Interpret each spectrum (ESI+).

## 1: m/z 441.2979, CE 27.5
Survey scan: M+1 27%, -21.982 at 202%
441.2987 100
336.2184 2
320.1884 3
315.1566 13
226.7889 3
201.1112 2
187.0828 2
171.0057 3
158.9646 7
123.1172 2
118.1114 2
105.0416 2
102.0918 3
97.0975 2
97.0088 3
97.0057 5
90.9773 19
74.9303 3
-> Ion formula C26H42NaO4+; adduct and structure open. It comes off at 5.8 min.

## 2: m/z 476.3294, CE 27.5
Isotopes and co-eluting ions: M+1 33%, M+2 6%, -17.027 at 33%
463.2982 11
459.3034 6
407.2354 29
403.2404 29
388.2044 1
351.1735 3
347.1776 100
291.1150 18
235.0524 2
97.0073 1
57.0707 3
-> Tentatively bis(2,4-ditert-butylphenyl) hydrogen phosphite, CC(C)(C)c1ccc(OP(O)Oc2ccc(C(C)(C)C)cc2C(C)(C)C)c(C(C)(C)C)c1 (C28H43O3P, [M+NH4]+). Confidence 0.57. It comes off at 5.9 min.
Peaks:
  m/z 459.3034 C28H44O3P+ (loss of NH3)
  m/z 403.2404 C24H36O3P+ (loss of C4H11N)
  m/z 347.1776 C20H28O3P+
  m/z 291.1150 C16H20O3P+
Possible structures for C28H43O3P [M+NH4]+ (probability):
  57% bis(2,4-ditert-butylphenyl) hydrogen phosphite, CC(C)(C)c1ccc(OP(O)Oc2ccc(C(C)(C)C)cc2C(C)(C)C)c(C(C)(C)C)c1
  43% not listed

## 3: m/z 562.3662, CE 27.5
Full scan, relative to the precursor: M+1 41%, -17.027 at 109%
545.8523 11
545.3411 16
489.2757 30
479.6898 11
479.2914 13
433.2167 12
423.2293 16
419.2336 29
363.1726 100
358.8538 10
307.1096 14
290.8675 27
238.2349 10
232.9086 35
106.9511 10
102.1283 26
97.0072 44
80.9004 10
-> Neutral losses: NH3 to 545.3411. Fragments with one fitting formula: 102.1283 C6H16N+. It comes off at 5.8 min.

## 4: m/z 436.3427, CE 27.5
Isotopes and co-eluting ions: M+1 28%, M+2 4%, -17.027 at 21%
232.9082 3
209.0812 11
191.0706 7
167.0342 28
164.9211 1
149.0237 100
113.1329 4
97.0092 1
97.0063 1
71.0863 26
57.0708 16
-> C26H46NO4+; most likely C26H42O4 as [M+NH4]+. No structure assigned. Likely class: Benzene and substituted derivatives. Confidence 0.92. It comes off at 6.0 min.
Peaks:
  m/z 209.0812 C11H13O4+
  m/z 191.0706 C11H11O3+
  m/z 167.0342 C8H7O4+
  m/z 149.0237 C8H5O3+
  m/z 71.0863 C5H11+
  m/z 57.0708 C4H9+
Possible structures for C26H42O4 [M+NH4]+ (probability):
  11% Dinonyl phthalate, CCCCCCCCCOC(=O)c1ccccc1C(=O)OCCCCCCCCC
  5% Octyl decyl phthalate, CCCCCCCCCCOC(=O)c1ccccc1C(=O)OCCCCCCCC
  4% 1-O-heptyl 2-O-undecyl benzene-1,2-dicarboxylate, CCCCCCCCCCCOC(=O)c1ccccc1C(=O)OCCCCCCC
  3% bis(2-ethylheptyl) benzene-1,2-dicarboxylate, CCCCCC(CC)COC(=O)c1ccccc1C(=O)OCC(CC)CCCCC
  77% not listed

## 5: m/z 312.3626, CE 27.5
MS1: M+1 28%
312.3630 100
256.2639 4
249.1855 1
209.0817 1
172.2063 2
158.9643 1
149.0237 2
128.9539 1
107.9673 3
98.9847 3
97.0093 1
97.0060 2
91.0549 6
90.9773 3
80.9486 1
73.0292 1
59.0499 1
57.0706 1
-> Ion formula probably C21H46N+. The call may need more than this one scan. It comes off at 5.9 min.

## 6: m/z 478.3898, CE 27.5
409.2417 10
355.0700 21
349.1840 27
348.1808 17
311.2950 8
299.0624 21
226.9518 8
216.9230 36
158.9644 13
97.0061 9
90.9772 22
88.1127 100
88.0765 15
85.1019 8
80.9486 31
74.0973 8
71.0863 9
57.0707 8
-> Ion formula probably C29H52NO4+. A better scan would help confirm this. Much of the strong signal is not assigned to this ion. The spectrum may be mixed. It comes off at 6.0 min.

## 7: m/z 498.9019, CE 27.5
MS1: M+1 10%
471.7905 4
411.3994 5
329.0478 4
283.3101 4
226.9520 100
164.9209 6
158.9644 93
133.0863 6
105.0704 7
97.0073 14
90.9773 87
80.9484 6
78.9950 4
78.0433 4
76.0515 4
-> Reads as salt cluster ion (C7H3O10F6Na6+). Confidence 0.96. It comes off at 5.9 min.

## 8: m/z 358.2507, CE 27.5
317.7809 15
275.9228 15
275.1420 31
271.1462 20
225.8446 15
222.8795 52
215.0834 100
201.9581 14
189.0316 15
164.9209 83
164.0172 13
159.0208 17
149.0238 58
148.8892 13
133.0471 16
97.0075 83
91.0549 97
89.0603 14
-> Fragments with one fitting formula: 91.0549 C7H7+, 89.0603 C4H9O2+. Possible markers: 91.0549 (benzyl or tropylium). Formula candidates: C19H37NO3P+ (score 0.34, explains 45%). The spectrum may be mixed. It comes off at 5.9 min.

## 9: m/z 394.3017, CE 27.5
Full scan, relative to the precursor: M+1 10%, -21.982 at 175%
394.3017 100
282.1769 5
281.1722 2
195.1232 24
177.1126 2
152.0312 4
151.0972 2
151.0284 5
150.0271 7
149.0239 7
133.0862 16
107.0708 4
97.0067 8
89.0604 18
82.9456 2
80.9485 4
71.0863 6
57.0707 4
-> Ion formula C22H42NaO4+; adduct and structure open. What was isolated is the M+1 isotope of that ion. It comes off at 5.9 min.

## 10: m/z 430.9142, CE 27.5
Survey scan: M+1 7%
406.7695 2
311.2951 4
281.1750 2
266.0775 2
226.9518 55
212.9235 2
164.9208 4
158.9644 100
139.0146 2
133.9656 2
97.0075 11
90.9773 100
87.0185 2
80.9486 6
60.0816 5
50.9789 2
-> Reads as salt cluster ion (C6H6O12Na7+). Confidence 0.84. It comes off at 5.8 min.

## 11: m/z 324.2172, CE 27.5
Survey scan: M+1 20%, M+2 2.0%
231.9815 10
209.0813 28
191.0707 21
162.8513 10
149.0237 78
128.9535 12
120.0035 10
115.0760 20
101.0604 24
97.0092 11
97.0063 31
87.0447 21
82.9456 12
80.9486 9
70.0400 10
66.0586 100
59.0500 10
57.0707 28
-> Ion formula probably C18H30NO4+. It comes off at 5.9 min.

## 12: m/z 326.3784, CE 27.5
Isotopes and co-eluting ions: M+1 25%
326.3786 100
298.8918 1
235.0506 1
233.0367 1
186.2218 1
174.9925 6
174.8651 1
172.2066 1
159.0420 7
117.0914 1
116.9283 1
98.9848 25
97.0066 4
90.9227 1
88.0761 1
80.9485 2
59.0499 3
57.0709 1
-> Fragments with one fitting formula: 117.0914 C6H13O2+, 59.0499 C3H7O+. It comes off at 5.9 min.

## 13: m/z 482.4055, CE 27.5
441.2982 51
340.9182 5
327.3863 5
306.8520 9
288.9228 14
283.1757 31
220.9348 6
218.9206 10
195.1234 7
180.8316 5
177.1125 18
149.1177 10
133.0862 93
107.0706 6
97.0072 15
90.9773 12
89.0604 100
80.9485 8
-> C25H56NO7+; most likely C25H52O7 as [M+NH4]+. No structure assigned. A better scan would help confirm this. Confidence 0.91. The spectrum may be mixed. It comes off at 5.9 min.
Peaks:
  m/z 283.1757 C12H27O7+
  m/z 195.1234 C8H19O5+
  m/z 149.1177 C7H17O3+
  m/z 107.0706 C4H11O3+
Possible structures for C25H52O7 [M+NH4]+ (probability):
  26% CCCCCCCCCCCCCOCCOCCOCCOCCOCCOCCO
  4% CC(C)CCCCCCCCCCOCCOCCOCCOCCOCCOCCO
  3% CCCCCCCCCCCC(C)OCCOCCOCCOCCOCCOCCO (in silico)
  67% not listed

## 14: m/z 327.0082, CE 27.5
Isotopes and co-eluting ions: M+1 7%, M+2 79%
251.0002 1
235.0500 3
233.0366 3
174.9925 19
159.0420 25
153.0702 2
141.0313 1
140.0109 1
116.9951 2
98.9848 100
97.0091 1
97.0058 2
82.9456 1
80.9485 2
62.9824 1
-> Ion formula probably C9H19Cl3O4P+. It comes off at 5.8 min.

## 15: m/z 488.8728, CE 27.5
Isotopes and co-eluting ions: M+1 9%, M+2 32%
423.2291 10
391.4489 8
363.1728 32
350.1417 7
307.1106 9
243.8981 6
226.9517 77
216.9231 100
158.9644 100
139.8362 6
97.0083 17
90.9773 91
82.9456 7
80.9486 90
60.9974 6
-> Reads as inorganic or metal-containing ion. Confidence 0.80. It comes off at 5.9 min.

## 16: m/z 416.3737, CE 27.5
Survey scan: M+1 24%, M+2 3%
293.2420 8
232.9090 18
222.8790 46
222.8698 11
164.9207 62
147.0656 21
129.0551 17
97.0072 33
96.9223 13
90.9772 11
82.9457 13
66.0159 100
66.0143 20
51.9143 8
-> Ion formula probably C24H50NO4+. A better scan would help confirm this. Much of the strong signal is not assigned to this ion. It comes off at 6.0 min.

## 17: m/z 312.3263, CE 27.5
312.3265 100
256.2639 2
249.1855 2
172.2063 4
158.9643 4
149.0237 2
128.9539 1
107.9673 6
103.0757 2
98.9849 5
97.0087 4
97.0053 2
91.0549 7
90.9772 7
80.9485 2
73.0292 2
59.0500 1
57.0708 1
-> Ion formula probably C20H42NO+. A better scan would help confirm this. The spectrum may be mixed. It comes off at 5.9 min.

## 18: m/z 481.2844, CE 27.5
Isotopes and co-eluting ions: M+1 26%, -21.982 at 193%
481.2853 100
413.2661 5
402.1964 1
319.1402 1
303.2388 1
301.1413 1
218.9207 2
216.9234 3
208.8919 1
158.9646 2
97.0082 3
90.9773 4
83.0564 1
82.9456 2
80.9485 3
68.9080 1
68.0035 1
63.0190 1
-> Ion formula probably C28H43NaO3P+. This ion alone may not settle the call. It comes off at 5.8 min.

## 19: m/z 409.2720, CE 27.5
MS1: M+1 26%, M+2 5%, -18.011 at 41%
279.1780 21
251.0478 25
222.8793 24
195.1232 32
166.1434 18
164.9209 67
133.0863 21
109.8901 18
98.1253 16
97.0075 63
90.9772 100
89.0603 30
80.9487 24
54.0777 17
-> Ion formula C22H42KO4+; adduct and structure open. This ion alone may not settle the call. Much of the strong signal is not assigned to this ion. It comes off at 5.9 min.

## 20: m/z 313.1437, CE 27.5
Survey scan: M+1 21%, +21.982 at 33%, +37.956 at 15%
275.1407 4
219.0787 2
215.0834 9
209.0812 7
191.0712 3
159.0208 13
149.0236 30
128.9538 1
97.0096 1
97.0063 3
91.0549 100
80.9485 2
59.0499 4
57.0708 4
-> [M+H]+ of C19H20O4; probably Benzyl butyl phthalate, CCCCOC(=O)c1ccccc1C(=O)OCc1ccccc1 or a near isomer. Confidence 0.83. It comes off at 6.0 min.
Peaks:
  m/z 209.0812 C11H13O4+
  m/z 149.0236 C8H5O3+
  m/z 91.0549 C7H7+
  m/z 57.0708 C4H9+
Possible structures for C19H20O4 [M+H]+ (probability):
  83% Benzyl butyl phthalate, CCCCOC(=O)c1ccccc1C(=O)OCc1ccccc1
  17% not listed

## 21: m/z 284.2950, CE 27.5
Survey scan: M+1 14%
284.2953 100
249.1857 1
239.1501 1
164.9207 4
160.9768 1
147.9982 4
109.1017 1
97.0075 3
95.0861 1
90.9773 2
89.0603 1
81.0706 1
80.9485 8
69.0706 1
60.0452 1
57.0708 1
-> Fragments with one fitting formula: 81.0706 C6H9+, 69.0706 C5H9+, 60.0452 C2H6NO+, 57.0708 C4H9+. It comes off at 6.0 min.

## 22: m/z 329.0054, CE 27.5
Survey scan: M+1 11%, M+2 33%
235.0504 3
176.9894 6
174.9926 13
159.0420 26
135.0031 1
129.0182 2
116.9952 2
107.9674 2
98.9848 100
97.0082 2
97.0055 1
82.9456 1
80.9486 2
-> Ion formula probably C9H19Cl3O4P+. What was isolated is the M+2 isotope of that ion. It comes off at 5.9 min.

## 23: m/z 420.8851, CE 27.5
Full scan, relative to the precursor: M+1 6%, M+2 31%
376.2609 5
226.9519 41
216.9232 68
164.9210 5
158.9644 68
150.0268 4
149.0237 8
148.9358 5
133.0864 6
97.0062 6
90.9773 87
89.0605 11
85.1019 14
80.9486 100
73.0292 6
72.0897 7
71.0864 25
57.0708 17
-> Reads as inorganic or metal-containing ion. Confidence 0.80. It comes off at 5.9 min.

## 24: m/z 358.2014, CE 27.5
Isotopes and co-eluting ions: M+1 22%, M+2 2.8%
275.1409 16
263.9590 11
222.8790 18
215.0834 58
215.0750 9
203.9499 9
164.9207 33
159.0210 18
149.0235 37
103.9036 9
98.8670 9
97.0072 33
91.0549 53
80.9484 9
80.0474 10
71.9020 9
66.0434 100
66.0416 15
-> Ion formula probably C21H28NO4+. The call may need more than this one scan. Much of the strong signal is not assigned to this ion. It comes off at 5.9 min.

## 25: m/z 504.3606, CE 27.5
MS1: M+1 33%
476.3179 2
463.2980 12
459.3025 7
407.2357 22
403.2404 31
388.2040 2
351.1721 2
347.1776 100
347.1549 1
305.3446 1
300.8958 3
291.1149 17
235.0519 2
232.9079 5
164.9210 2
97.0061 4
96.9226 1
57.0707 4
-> Formula candidates: C30H51NO3P+ (score 0.27, explains 51%). It comes off at 5.9 min.

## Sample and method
Sample origin: Homo sapiens
Instrument: Thermo Q Exactive Orbitrap
Strain: TERT-hWA
Extract: hexane phase
Method: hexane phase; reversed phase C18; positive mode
Treatment: adipogenic differentiation cocktail
Material: Adipocyte spheroids
Time: day 12
Data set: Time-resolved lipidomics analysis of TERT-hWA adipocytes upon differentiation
